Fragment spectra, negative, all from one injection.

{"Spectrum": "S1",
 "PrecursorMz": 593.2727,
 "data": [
  {"mz": 78.959, "RelativeIntensity": 79, "label": "O3P-"},
  {"mz": 135.045, "RelativeIntensity": 46, "label": "C8H7O2-"},
  {"mz": 152.996, "RelativeIntensity": 100, "label": "C3H6O5P-"},
  {"mz": 161.024, "RelativeIntensity": 28, "label": "C9H5O3-"},
  {"mz": 207.101, "RelativeIntensity": 22},
  {"mz": 277.217, "RelativeIntensity": 34, "label": "C18H29O2-"},
  {"mz": 285.041, "RelativeIntensity": 58, "label": "C15H9O6-"},
  {"mz": 353.064, "RelativeIntensity": 41, "label": "C12H18O10P-"},
  {"mz": 498.073, "RelativeIntensity": 23},
  {"mz": 593.272, "RelativeIntensity": 84, "label": "C27H46O12P- (precursor)"}
]}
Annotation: Tentative composition C27H46O12P-. The call may need more than this one scan. (p = 0.61).

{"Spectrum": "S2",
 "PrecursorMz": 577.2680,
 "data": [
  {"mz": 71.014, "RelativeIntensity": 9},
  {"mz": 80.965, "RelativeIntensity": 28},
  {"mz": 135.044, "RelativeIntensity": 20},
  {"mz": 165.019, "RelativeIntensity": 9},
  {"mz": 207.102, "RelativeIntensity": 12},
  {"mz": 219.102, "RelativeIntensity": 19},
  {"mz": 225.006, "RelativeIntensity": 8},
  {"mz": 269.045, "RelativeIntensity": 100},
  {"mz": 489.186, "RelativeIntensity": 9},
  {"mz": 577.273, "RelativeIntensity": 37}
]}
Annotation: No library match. No confident formula. Fragments with one fitting formula: 71.014 C3H3O2-.

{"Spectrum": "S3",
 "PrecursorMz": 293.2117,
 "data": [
  {"mz": 96.960, "RelativeIntensity": 2},
  {"mz": 121.102, "RelativeIntensity": 9, "label": "C9H13-"},
  {"mz": 171.102, "RelativeIntensity": 15, "label": "C9H15O3-"},
  {"mz": 195.139, "RelativeIntensity": 12, "label": "C12H19O2-"},
  {"mz": 216.883, "RelativeIntensity": 2},
  {"mz": 223.134, "RelativeIntensity": 11, "label": "C13H19O3-"},
  {"mz": 231.212, "RelativeIntensity": 2, "label": "C17H27-"},
  {"mz": 256.133, "RelativeIntensity": 4},
  {"mz": 275.201, "RelativeIntensity": 26, "label": "C18H27O2-"},
  {"mz": 293.212, "RelativeIntensity": 100, "label": "C18H29O3- (precursor)"}
]}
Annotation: Tentatively the lipid FA 18:3;O (C18H30O3, [M-H]-). (p = 0.60).

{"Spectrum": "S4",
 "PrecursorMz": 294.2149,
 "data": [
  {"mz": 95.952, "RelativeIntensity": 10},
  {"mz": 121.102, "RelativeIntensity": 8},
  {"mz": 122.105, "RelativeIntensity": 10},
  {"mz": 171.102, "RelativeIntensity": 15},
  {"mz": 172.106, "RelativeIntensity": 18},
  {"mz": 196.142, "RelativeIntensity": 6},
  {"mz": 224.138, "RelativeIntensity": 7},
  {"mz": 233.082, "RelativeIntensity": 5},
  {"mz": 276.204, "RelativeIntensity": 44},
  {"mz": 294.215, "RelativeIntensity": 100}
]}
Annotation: The ion is C18H29O3-. The selected precursor is its M+1 isotope peak.

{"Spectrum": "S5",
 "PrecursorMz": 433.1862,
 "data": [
  {"mz": 121.065, "RelativeIntensity": 15, "label": "C8H9O-"},
  {"mz": 123.045, "RelativeIntensity": 20, "label": "C7H7O2-"},
  {"mz": 125.060, "RelativeIntensity": 89, "label": "C7H9O2-"},
  {"mz": 139.076, "RelativeIntensity": 97, "label": "C8H11O2-"},
  {"mz": 205.123, "RelativeIntensity": 16, "label": "C13H17O2-"},
  {"mz": 219.139, "RelativeIntensity": 17, "label": "C14H19O2-"},
  {"mz": 302.152, "RelativeIntensity": 26, "label": "C18H22O4-•"},
  {"mz": 303.160, "RelativeIntensity": 40, "label": "C18H23O4-"},
  {"mz": 389.198, "RelativeIntensity": 26},
  {"mz": 433.186, "RelativeIntensity": 100, "label": "C23H29O8- (precursor)"}
]}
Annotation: Likely formula C23H30O8 ([M-H]-, ion C23H29O8-). (p = 0.70).

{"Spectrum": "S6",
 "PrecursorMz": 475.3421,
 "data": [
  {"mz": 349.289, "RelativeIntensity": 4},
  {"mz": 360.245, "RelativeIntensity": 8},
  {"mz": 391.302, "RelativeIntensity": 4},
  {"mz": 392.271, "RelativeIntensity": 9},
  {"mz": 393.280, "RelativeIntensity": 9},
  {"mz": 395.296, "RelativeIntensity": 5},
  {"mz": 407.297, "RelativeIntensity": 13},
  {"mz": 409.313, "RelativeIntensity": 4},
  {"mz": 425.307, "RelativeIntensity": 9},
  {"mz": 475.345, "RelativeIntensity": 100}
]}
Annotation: The ion is C29H47O5-.

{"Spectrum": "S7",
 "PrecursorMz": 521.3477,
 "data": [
  {"mz": 216.235, "RelativeIntensity": 7},
  {"mz": 360.244, "RelativeIntensity": 3},
  {"mz": 392.271, "RelativeIntensity": 6},
  {"mz": 393.277, "RelativeIntensity": 4},
  {"mz": 407.297, "RelativeIntensity": 8},
  {"mz": 409.312, "RelativeIntensity": 3},
  {"mz": 425.307, "RelativeIntensity": 4, "label": "C28H41O3-"},
  {"mz": 475.343, "RelativeIntensity": 100, "label": "C29H47O5-"},
  {"mz": 476.347, "RelativeIntensity": 9},
  {"mz": 521.348, "RelativeIntensity": 6, "label": "C30H49O7- (precursor)"}
]}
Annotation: Tentative composition C30H49O7-. (p = 0.88).

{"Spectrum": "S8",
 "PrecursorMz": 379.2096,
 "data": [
  {"mz": 59.985, "RelativeIntensity": 23},
  {"mz": 84.991, "RelativeIntensity": 16, "label": "CH2NaO3-"},
  {"mz": 99.978, "RelativeIntensity": 18},
  {"mz": 167.032, "RelativeIntensity": 19, "label": "C6H8NaO4-"},
  {"mz": 185.118, "RelativeIntensity": 15, "label": "C10H17O3-"},
  {"mz": 207.100, "RelativeIntensity": 18, "label": "C10H16NaO3-"},
  {"mz": 293.212, "RelativeIntensity": 100, "label": "C18H29O3-"},
  {"mz": 299.199, "RelativeIntensity": 16, "label": "C18H28NaO2-"},
  {"mz": 315.194, "RelativeIntensity": 81, "label": "C18H28NaO3-"},
  {"mz": 331.188, "RelativeIntensity": 22, "label": "C18H28NaO4-"}
]}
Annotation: Tentative composition C19H32NaO6-. Another ion of the same compound would help confirm this. (p = 0.83).

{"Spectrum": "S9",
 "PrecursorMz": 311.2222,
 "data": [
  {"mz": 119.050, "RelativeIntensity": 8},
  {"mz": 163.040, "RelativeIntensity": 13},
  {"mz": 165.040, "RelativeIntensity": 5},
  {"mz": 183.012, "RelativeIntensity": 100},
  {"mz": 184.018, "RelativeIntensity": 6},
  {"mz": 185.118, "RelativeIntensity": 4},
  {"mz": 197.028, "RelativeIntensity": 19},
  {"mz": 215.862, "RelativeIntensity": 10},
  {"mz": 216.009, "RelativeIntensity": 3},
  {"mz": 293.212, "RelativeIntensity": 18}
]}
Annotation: The ion is C18H31O4-.

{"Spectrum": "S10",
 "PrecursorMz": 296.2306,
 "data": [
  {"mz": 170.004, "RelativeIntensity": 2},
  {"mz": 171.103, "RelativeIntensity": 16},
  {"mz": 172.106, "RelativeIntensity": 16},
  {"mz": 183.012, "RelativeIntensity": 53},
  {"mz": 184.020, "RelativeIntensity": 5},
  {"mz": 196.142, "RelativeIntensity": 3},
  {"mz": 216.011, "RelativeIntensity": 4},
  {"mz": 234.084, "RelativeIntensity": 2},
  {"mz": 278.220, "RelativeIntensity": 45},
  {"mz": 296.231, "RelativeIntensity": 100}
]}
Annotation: The ion is C18H31O3-. The selected precursor is its M+1 isotope peak.

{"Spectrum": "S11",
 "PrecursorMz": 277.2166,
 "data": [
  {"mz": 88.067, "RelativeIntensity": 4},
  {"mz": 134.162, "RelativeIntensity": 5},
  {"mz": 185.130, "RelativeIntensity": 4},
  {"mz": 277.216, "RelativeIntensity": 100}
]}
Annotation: Tentative composition C18H29O2-.

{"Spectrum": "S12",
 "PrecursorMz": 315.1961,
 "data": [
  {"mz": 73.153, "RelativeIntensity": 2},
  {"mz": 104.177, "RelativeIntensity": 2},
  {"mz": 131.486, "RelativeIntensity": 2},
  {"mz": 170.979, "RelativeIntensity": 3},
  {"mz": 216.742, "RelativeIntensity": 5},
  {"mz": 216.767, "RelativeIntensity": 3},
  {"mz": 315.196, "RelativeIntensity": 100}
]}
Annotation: Tentative composition C20H27O3-. Another ion of the same compound would help confirm this.

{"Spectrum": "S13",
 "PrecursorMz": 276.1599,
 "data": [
  {"mz": 220.147, "RelativeIntensity": 2, "label": "C14H20O2-•"},
  {"mz": 229.161, "RelativeIntensity": 3},
  {"mz": 231.139, "RelativeIntensity": 2, "label": "C15H19O2-"},
  {"mz": 233.154, "RelativeIntensity": 19, "label": "C15H21O2-"},
  {"mz": 246.163, "RelativeIntensity": 1},
  {"mz": 260.128, "RelativeIntensity": 1, "label": "C15H18NO3-"},
  {"mz": 276.160, "RelativeIntensity": 100, "label": "C16H22NO3- (precursor)"}
]}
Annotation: Likely 2,6-ditert-butyl-4-[(E)-2-nitroethenyl]phenol, CC(C)(C)c1cc(C=C[N+](=O)[O-])cc(C(C)(C)C)c1O (C16H23NO3, [M-H]-). Likely class: Benzene and substituted derivatives. (p = 0.73).
Possible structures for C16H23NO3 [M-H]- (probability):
  2,6-ditert-butyl-4-[(E)-2-nitroethenyl]phenol, CC(C)(C)c1cc(C=C[N+](=O)[O-])cc(C(C)(C)C)c1O 0.73
  not listed 0.27

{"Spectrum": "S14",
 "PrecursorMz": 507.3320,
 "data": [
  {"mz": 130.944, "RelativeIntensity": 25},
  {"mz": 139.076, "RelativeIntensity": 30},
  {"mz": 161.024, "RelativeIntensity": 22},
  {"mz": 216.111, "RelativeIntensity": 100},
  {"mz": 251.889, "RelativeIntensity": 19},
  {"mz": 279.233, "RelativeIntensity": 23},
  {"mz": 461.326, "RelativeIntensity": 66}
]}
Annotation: Tentative composition C29H47O7-. Much of the strong signal is not assigned to this ion.

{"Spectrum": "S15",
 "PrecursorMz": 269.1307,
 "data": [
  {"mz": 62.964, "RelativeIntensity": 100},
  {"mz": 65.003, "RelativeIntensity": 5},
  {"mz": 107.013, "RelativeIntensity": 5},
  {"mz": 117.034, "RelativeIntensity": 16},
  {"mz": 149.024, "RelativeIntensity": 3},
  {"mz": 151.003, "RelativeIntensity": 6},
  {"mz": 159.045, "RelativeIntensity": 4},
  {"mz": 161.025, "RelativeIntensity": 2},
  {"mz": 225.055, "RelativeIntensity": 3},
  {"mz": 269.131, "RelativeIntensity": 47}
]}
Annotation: Tentative composition C14H22O3P-. (p = 0.78).

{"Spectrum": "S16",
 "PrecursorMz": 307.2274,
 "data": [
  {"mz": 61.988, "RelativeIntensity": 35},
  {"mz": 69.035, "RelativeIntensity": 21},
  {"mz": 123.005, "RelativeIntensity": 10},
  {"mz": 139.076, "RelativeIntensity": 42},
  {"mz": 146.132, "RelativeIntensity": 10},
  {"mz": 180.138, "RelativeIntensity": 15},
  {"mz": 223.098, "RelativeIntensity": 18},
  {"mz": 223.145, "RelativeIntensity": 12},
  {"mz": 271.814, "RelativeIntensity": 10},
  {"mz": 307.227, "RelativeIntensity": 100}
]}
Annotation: Tentative composition C19H31O3-.

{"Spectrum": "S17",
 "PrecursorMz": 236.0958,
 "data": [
  {"mz": 79.957, "RelativeIntensity": 100},
  {"mz": 93.889, "RelativeIntensity": 12},
  {"mz": 116.928, "RelativeIntensity": 20},
  {"mz": 139.076, "RelativeIntensity": 83, "label": "C8H11O2-"},
  {"mz": 172.135, "RelativeIntensity": 17, "label": "C9H18NO2-"},
  {"mz": 206.096, "RelativeIntensity": 13},
  {"mz": 215.919, "RelativeIntensity": 74},
  {"mz": 236.095, "RelativeIntensity": 83, "label": "C9H18NO4S- (precursor)"}
]}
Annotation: Tentative composition C9H18NO4S-. (p = 0.51).
Possible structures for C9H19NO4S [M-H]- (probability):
  3-(cyclohexylamino)-2-hydroxy-1-propanesulfonic acid, O=S(=O)(O)CC(O)CNC1CCCCC1 0.27
  not listed 0.73

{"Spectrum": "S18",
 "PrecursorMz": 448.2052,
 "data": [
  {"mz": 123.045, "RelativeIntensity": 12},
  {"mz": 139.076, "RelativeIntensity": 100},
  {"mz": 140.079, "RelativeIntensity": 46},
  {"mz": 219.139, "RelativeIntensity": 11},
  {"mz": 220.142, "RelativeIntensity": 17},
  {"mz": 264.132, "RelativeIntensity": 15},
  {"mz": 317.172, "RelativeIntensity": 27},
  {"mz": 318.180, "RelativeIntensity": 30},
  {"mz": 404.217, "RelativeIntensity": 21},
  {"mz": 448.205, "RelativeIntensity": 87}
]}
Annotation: The ion is C24H31O8-. The selected precursor is its M+1 isotope peak.

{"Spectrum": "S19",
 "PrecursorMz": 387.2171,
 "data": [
  {"mz": 59.014, "RelativeIntensity": 13, "label": "C2H3O2-"},
  {"mz": 99.009, "RelativeIntensity": 42, "label": "C4H3O3-"},
  {"mz": 99.081, "RelativeIntensity": 19, "label": "C6H11O-"},
  {"mz": 123.081, "RelativeIntensity": 9, "label": "C8H11O-"},
  {"mz": 125.061, "RelativeIntensity": 100, "label": "C7H9O2-"},
  {"mz": 189.019, "RelativeIntensity": 21},
  {"mz": 207.029, "RelativeIntensity": 17, "label": "C10H7O5-"},
  {"mz": 249.185, "RelativeIntensity": 24, "label": "C16H25O2-"},
  {"mz": 261.061, "RelativeIntensity": 14},
  {"mz": 303.196, "RelativeIntensity": 55, "label": "C19H27O3-"}
]}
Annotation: Tentative composition C23H31O5-. (p = 0.85).

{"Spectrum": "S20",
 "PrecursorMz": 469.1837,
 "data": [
  {"mz": 139.076, "RelativeIntensity": 100, "label": "C8H11O2-"},
  {"mz": 140.080, "RelativeIntensity": 2},
  {"mz": 179.107, "RelativeIntensity": 10, "label": "C11H15O2-"},
  {"mz": 221.119, "RelativeIntensity": 2},
  {"mz": 223.097, "RelativeIntensity": 51, "label": "C12H15O4-"},
  {"mz": 224.101, "RelativeIntensity": 1},
  {"mz": 469.183, "RelativeIntensity": 8, "label": "C24H30NaO8- (precursor)"}
]}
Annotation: Likely formula C24H32O8 ([M+Na-2H]-, ion C24H30NaO8-). Another ion of the same compound would help confirm this. (p = 0.85).

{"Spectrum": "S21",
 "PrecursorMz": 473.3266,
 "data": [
  {"mz": 57.034, "RelativeIntensity": 39, "label": "C3H5O-"},
  {"mz": 71.050, "RelativeIntensity": 17, "label": "C4H7O-"},
  {"mz": 99.081, "RelativeIntensity": 55, "label": "C6H11O-"},
  {"mz": 125.060, "RelativeIntensity": 41, "label": "C7H9O2-"},
  {"mz": 268.038, "RelativeIntensity": 18},
  {"mz": 269.044, "RelativeIntensity": 16},
  {"mz": 305.249, "RelativeIntensity": 75},
  {"mz": 347.258, "RelativeIntensity": 88, "label": "C22H35O3-"},
  {"mz": 389.305, "RelativeIntensity": 100, "label": "C25H41O3-"},
  {"mz": 473.329, "RelativeIntensity": 14, "label": "C29H45O5- (precursor)"}
]}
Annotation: Tentative composition C29H45O5-. (p = 0.81).

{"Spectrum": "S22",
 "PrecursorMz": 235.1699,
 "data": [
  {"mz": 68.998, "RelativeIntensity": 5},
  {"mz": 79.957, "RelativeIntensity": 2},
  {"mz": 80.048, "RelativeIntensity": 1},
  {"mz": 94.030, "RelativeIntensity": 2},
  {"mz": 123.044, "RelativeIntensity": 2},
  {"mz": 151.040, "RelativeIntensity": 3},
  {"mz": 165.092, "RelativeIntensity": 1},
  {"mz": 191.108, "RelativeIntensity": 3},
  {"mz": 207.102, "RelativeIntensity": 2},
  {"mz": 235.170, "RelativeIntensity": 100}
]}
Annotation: The ion is C15H23O2-.

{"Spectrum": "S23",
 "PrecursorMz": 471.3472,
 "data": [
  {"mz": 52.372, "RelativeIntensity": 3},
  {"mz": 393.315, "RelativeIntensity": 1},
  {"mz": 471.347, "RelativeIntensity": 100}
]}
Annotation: The ion is C30H47O4-. Another ion of the same compound would help confirm this.

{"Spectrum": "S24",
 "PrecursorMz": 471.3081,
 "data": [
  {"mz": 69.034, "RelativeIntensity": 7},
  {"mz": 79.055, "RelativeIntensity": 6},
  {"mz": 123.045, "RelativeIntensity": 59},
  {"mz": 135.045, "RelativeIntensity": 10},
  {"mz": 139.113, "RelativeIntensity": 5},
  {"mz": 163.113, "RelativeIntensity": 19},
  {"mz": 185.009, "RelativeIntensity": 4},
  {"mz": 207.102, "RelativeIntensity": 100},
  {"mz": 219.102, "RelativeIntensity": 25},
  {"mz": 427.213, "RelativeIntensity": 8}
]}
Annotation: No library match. Tentative formulas, best first: C22H48O8P- (score 0.80, explains 88%). Assuming C22H48O8P-: main product ions: 219.102 C13H15O3-, 207.102 C12H15O3-, 163.113 C11H15O-, 139.113 C9H15O-, 135.045 C8H7O2-, 123.045 C7H7O2-, 79.055 C6H7-, 69.034 C4H5O-.

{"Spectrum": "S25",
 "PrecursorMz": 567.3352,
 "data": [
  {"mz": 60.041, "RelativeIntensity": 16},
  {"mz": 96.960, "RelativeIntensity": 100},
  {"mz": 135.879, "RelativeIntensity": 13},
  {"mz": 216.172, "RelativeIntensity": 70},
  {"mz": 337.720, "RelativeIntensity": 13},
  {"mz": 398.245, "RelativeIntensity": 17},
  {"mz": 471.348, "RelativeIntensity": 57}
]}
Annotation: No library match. Tentative formulas, best first: C31H51O7S- (score 0.19, explains 63%).

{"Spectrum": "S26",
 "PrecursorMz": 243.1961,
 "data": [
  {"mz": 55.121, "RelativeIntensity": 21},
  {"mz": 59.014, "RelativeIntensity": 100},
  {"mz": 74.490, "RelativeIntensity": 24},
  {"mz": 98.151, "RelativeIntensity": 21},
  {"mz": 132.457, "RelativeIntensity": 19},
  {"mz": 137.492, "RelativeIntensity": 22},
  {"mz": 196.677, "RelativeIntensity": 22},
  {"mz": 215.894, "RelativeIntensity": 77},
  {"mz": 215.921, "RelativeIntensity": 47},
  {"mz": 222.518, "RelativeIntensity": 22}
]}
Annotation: The ion is C14H27O3-. Much of the strong signal is not assigned to this ion.

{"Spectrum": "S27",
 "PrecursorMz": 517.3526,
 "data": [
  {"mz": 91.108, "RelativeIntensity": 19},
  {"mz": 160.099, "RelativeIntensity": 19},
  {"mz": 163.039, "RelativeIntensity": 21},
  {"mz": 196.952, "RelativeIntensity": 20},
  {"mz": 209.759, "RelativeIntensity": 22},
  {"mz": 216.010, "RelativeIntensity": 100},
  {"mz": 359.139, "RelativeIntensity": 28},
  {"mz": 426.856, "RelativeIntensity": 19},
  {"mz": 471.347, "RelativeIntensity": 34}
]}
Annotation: The ion is C31H49O6-. Much of the strong signal is not assigned to this ion.

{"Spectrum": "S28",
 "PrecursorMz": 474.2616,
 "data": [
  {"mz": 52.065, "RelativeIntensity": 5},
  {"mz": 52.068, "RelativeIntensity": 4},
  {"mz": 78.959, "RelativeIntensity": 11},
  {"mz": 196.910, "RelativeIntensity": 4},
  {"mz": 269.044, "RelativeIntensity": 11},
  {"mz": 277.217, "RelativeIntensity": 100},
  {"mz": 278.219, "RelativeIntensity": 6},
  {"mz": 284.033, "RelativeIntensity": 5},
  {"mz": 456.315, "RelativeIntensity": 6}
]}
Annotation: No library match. Tentative formulas, best first: C23H41NO7P- (score 0.38, explains 44%).

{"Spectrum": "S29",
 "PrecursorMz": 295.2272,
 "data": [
  {"mz": 59.014, "RelativeIntensity": 2, "label": "C2H3O2-"},
  {"mz": 143.071, "RelativeIntensity": 1},
  {"mz": 171.102, "RelativeIntensity": 31, "label": "C9H15O3-"},
  {"mz": 172.105, "RelativeIntensity": 1},
  {"mz": 195.139, "RelativeIntensity": 4, "label": "C12H19O2-"},
  {"mz": 233.082, "RelativeIntensity": 2},
  {"mz": 251.091, "RelativeIntensity": 3},
  {"mz": 277.217, "RelativeIntensity": 42, "label": "C18H29O2-"},
  {"mz": 278.220, "RelativeIntensity": 4},
  {"mz": 295.227, "RelativeIntensity": 100, "label": "C18H31O3- (precursor)"}
]}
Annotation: Likely the lipid FA 18:2;O (C18H32O3, [M-H]-). (p = 0.78).

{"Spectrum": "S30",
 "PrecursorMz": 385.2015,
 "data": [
  {"mz": 57.034, "RelativeIntensity": 4, "label": "C3H5O-"},
  {"mz": 69.034, "RelativeIntensity": 4, "label": "C4H5O-"},
  {"mz": 85.029, "RelativeIntensity": 31, "label": "C4H5O2-"},
  {"mz": 185.008, "RelativeIntensity": 4},
  {"mz": 191.019, "RelativeIntensity": 7},
  {"mz": 216.112, "RelativeIntensity": 12},
  {"mz": 230.059, "RelativeIntensity": 4},
  {"mz": 245.117, "RelativeIntensity": 5, "label": "C15H17O3-"},
  {"mz": 287.128, "RelativeIntensity": 10, "label": "C17H19O4-"},
  {"mz": 385.201, "RelativeIntensity": 100, "label": "C23H29O5- (precursor)"}
]}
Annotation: Tentative composition C23H29O5-. (p = 0.85).
